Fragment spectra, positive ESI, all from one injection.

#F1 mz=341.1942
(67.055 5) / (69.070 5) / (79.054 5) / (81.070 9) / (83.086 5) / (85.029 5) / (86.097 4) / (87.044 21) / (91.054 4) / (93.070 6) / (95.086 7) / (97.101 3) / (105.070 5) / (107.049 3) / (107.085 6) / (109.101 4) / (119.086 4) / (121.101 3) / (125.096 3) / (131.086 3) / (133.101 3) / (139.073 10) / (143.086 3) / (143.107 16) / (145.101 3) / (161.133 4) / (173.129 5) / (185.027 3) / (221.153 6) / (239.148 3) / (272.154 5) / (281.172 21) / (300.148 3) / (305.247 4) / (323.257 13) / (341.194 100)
Fragments with one fitting formula: 161.133 C12H17+, 145.101 C11H13+, 143.107 C8H15O2+, 143.086 C11H11+, 131.086 C10H11+, 125.096 C8H13O+, 121.101 C9H13+, 119.086 C9H11+, 109.101 C8H13+, 107.085 C8H11+, 107.049 C7H7O+, 105.070 C8H9+, 97.101 C7H13+, 95.086 C7H11+, 93.070 C7H9+, 91.054 C7H7+, 87.044 C4H7O2+, 86.097 C5H12N+, 85.029 C4H5O2+, 83.086 C6H11+, 81.070 C6H9+, 79.054 C6H7+, 69.070 C5H9+, 67.055 C5H7+. Observed at 289 s.

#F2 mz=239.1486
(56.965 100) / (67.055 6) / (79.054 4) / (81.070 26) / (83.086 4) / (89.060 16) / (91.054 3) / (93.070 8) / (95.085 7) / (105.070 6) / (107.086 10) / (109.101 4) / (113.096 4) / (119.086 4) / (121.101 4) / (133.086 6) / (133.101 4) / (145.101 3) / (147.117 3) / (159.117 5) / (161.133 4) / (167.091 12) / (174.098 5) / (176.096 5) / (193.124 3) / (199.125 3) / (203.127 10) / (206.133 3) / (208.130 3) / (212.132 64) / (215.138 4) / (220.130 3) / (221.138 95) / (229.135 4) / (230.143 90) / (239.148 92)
Tentative composition C10H23O6+. Some main peaks are unassigned, so the spectrum may be mixed. Observed at 289 s.

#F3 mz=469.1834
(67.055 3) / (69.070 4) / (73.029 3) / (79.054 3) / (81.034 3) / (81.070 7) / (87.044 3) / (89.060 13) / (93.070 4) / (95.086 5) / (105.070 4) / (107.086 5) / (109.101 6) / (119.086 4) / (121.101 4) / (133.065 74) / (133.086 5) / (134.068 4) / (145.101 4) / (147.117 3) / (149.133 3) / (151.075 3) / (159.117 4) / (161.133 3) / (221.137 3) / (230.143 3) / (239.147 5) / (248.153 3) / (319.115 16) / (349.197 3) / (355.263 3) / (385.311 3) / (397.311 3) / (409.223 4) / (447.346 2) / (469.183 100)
Tentative composition C24H30NaO8+. Confidence 0.66. Observed at 289 s.
Peak formulas, by exact mass: 67.055 C5H7+; 69.070 C5H9+; 73.029 C3H5O2+; 79.054 C6H7+; 81.070 C6H9+; 87.044 C4H7O2+; 89.060 C4H9O2+; 93.070 C7H9+; 95.086 C7H11+; 105.070 C8H9+; 107.086 C8H11+; 109.101 C8H13+; 119.086 C9H11+; 121.101 C9H13+; 133.065 C9H9O+; 145.101 C11H13+; 147.117 C11H15+; 159.117 C12H15+; 319.115 C15H20NaO6+; 469.183 C24H30NaO8+ (precursor)

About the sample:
Organism or sample type: Homo sapiens
MS platform: Q Exactive
Study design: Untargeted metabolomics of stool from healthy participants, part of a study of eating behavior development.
Run details: clinical group: healthy; material: stool; method: C18 RP-UHPLC, Q Exactive, positive mode; extract: ethanol-water (9:1)
Dataset: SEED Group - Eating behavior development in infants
